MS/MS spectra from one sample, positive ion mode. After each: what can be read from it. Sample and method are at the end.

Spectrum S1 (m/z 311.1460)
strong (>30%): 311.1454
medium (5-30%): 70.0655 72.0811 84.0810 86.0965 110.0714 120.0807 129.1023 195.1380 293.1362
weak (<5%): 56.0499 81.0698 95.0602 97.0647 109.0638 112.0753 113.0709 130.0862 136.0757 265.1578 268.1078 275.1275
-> Tentative composition C12H19N6O4+. This spectrum alone may not be enough to confirm it. Estimated probability 0.65. Retention 120 s.
Ranked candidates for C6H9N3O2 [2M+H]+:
- histidine, NC(Cc1c[nH]cn1)C(=O)O (30%)
- something else (70%)
Annotated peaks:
- 56.0499 C3H6N+
- 70.0655 C4H8N+
- 72.0811 C4H10N+
- 81.0698 C6H9+
- 84.0810 C5H10N+
- 86.0965 C5H12N+
- 95.0602 C5H7N2+
- 97.0647 C6H9O+
- 110.0714 C5H8N3+
- 113.0709 C5H9N2O+
- 120.0807 C8H10N+
- 129.1023 C6H13N2O+
- 130.0862 C6H12NO2+
- 136.0757 C8H10NO+
- 195.1380 C10H17N3O+•
- 293.1362 C12H17N6O3+ loss of H2O
- 311.1454 C12H19N6O4+ precursor

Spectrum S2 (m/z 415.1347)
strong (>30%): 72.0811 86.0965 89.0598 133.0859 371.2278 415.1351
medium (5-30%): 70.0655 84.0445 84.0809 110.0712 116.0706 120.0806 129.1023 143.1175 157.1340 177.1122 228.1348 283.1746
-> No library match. Ranked ion formulas (unconfirmed): C17H23N2O10+ (85% of fragment height). Fragments with one fitting formula: 157.1340 C8H17N2O+, 120.0806 C8H10N+, 116.0706 C5H10NO2+, 89.0598 C4H9O2+, 86.0965 C5H12N+, 84.0809 C5H10N+, 84.0445 C4H6NO+, 72.0811 C4H10N+, 70.0655 C4H8N+. Retention 120 s.

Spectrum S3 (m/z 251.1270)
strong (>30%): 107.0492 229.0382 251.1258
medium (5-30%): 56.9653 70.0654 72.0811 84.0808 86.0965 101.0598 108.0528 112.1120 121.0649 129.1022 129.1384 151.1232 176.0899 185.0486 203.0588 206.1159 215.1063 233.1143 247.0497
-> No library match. No formula scored well. Fragments with one fitting formula: 129.1384 C7H17N2+, 112.1120 C7H14N+, 86.0965 C5H12N+, 84.0808 C5H10N+, 72.0811 C4H10N+, 70.0654 C4H8N+. Retention 121 s.

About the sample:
Sample origin: Rattus norvegicus
MS platform: Q Exactive
This injection: material: feces
Study: ONR RatStudy
